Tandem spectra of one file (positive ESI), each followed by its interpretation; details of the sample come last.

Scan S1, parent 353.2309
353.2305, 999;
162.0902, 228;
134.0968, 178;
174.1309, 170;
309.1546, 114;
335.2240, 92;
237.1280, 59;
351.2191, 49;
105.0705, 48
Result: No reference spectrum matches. No formula scored well. Fragments with one fitting formula: 134.0968 C9H12N+, 105.0705 C8H9+. Elutes at 5.6 min.

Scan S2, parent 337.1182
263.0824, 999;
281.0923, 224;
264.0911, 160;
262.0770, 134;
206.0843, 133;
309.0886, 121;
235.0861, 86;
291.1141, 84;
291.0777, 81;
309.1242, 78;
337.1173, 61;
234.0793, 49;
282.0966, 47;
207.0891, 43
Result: Reads as metal adduct ion. Estimated probability 0.51. Elutes at 5.7 min.

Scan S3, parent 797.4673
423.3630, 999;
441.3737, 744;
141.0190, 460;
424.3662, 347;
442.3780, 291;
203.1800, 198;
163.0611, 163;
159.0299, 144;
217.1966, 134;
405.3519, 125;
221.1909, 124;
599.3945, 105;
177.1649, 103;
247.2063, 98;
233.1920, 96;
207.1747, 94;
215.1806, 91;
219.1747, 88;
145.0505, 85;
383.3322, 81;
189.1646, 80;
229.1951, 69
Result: [M+H]+ of C42H68O14; a weak lead is Soyasaponin III, CC1(C)CC(O)C2(C)CCC3(C)C(=CCC4C5(C)CCC(OC6OC(C(=O)O)C(O)C(O)C6OC6OC(CO)C(O)C(O)C6O)C(C)(CO)C5CCC43C)C2C1 or something close to it. Estimated probability 0.69. Elutes at 5.9 min.
Candidates for C42H68O14 [M+H]+, with the chance of each: Soyasaponin III, CC1(C)CC(O)C2(C)CCC3(C)C(=CCC4C5(C)CCC(OC6OC(C(=O)O)C(O)C(O)C6OC6OC(CO)C(O)C(O)C6O)C(C)(CO)C5CCC43C)C2C1 (69%); CC1(C)CC2C3=CCC4C5(C)CCC(OC6OC(C(=O)O)C(O)C(O)C6OC6OC(CO)C(O)C(O)C6O)C(C)(CO)C5CCC4(C)C3(C)CCC2(C)CC1O (7%); not listed (24%)
Fragment ions: 141.0190 C6H5O4+; 145.0505 C6H9O4+; 159.0299 C6H7O5+; 163.0611 C6H11O5+; 177.1649 C13H21+; 189.1646 C14H21+; 203.1800 C15H23+; 207.1747 C14H23O+; 215.1806 C16H23+; 217.1966 C16H25+; 219.1747 C15H23O+; 221.1909 C15H25O+; 229.1951 C17H25+; 233.1920 C16H25O+; 247.2063 C17H27O+; 383.3322 C27H43O+; 405.3519 C30H45+; 423.3630 C30H47O+; 441.3737 C30H49O2+; 599.3945 C36H55O7+

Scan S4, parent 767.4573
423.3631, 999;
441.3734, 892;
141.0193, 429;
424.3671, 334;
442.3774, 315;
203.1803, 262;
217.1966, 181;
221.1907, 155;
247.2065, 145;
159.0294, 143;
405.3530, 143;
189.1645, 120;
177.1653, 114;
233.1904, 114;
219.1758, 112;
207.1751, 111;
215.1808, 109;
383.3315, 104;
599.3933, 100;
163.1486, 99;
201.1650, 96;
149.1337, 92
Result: [M+H]+ of C41H66O13; probably Soyasaponin IV, CC1(C)CC(O)C2(C)CCC3(C)C(=CCC4C5(C)CCC(OC6OC(C(=O)O)C(O)C(O)C6OC6OCC(O)C(O)C6O)C(C)(CO)C5CCC43C)C2C1 or a near isomer. Estimated probability 0.85. Elutes at 6.0 min.
Candidates for C41H66O13 [M+H]+, with the chance of each: Soyasaponin IV, CC1(C)CC(O)C2(C)CCC3(C)C(=CCC4C5(C)CCC(OC6OC(C(=O)O)C(O)C(O)C6OC6OCC(O)C(O)C6O)C(C)(CO)C5CCC43C)C2C1 (31%); CC1(C)CC(O)C2(C)CCC3(C)C(=CCC4C5(C)CCC(OC6OC(C(=O)O)C(O)C(O)C6OC6OC(CO)C(O)C6O)C(C)(CO)C5CCC43C)C2C1 (5%); not listed (64%)
Fragment ions: 141.0193 C6H5O4+; 149.1337 C11H17+; 159.0294 C6H7O5+; 163.1486 C12H19+; 177.1653 C13H21+; 189.1645 C14H21+; 201.1650 C15H21+; 203.1803 C15H23+; 207.1751 C14H23O+; 215.1808 C16H23+; 217.1966 C16H25+; 219.1758 C15H23O+; 221.1907 C15H25O+; 233.1904 C16H25O+; 247.2065 C17H27O+; 383.3315 C27H43O+; 405.3530 C30H45+; 423.3631 C30H47O+; 441.3734 C30H49O2+

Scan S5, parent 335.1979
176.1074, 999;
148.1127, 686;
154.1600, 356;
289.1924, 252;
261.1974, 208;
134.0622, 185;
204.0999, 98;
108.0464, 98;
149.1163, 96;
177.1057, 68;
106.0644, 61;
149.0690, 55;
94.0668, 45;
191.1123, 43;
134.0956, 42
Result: Ion C18H27N2O4+, likely [M+H]+ of C18H26N2O4; structure open. Estimated probability 0.84. Elutes at 6.0 min.
Fragment ions: 148.1127 C10H14N+; 154.1600 C10H20N+; 176.1074 C11H14NO+; 261.1974 C16H25N2O+ loss of C2H2O3; 289.1924 C17H25N2O2+ loss of CH2O2

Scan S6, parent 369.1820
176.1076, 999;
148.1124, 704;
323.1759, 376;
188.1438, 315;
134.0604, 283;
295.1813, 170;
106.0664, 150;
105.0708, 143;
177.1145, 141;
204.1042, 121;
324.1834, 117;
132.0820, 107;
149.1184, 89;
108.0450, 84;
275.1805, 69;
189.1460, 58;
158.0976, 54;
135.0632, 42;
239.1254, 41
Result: Ion C21H25N2O4+, likely [M+H]+ of C21H24N2O4; structure open. Estimated probability 0.77. Elutes at 6.0 min.
Fragment ions: 105.0708 C8H9+; 106.0664 C7H8N+; 108.0450 C6H6NO+; 132.0820 C9H10N+; 134.0604 C8H8NO+; 148.1124 C10H14N+; 158.0976 C11H12N+; 176.1076 C11H14NO+; 188.1438 C13H18N+; 295.1813 C19H23N2O+ loss of C2H2O3; 323.1759 C20H23N2O2+ loss of CH2O2; 324.1834 C20H24N2O2+•

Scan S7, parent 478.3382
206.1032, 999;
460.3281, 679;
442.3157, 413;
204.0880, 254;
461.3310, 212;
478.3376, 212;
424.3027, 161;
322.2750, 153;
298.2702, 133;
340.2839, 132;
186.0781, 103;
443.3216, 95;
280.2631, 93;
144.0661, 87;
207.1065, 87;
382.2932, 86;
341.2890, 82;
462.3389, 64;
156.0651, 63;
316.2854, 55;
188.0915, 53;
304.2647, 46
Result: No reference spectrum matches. No formula scored well. Precursor loses H2O to 460.3281. Fragments with one fitting formula: 144.0661 C6H10NO3+. Elutes at 6.1 min.

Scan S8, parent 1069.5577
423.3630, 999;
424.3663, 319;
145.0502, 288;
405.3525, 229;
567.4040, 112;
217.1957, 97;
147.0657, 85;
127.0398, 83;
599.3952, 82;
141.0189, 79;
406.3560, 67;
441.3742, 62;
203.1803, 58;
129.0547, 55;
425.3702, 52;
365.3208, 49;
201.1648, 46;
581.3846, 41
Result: [M+H]+ of C54H84O21; probably Soyasaponin bg, CC1=C(O)C(=O)CC(OC2CC(C)(C)CC3C4=CCC5C6(C)CCC(OC7OC(C(=O)O)C(O)C(O)C7OC7OC(CO)C(O)C(O)C7OC7OC(C)C(O)C(O)C7O)C(C)(CO)C6CCC5(C)C4(C)CCC23C)O1 or a near isomer. Estimated probability 0.72. Elutes at 6.1 min.
Candidates for C54H84O21 [M+H]+, with the chance of each: Soyasaponin bg, CC1=C(O)C(=O)CC(OC2CC(C)(C)CC3C4=CCC5C6(C)CCC(OC7OC(C(=O)O)C(O)C(O)C7OC7OC(CO)C(O)C(O)C7OC7OC(C)C(O)C(O)C7O)C(C)(CO)C6CCC5(C)C4(C)CCC23C)O1 (72%); not listed (28%)
Fragment ions: 127.0398 C6H7O3+; 129.0547 C6H9O3+; 141.0189 C6H5O4+; 145.0502 C6H9O4+; 147.0657 C6H11O4+; 201.1648 C15H21+; 203.1803 C15H23+; 217.1957 C16H25+; 365.3208 C27H41+; 405.3525 C30H45+; 423.3630 C30H47O+; 441.3742 C30H49O2+; 599.3952 C36H55O7+

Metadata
Source given for the study: food fermentation metagenome
Mass spectrometer: maXis
Preparation in this study: Standard ethanol extraction; C18 reversed-phase UHPLC, Bruker maXis Impact, positive polarity data-dependent LC-MS/MS.
Study design: Untargeted LC-MS/MS metabolomics of a plate of fermented food samples (pickles, yogurt, tempeh, miso, bread, chocolate, salami and others) from the Global FoodOmics project. Samples are ethanol extracts with no designed treatment comparison; foods differ by type.
Material: Soybean_derived_products
Method: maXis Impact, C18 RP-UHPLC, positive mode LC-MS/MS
Extract: ethanol
Food description: 5 Fermented soybean chili paste back
Dose: 10 uL injection
Study: GFOP - Food - Plate4 fermented
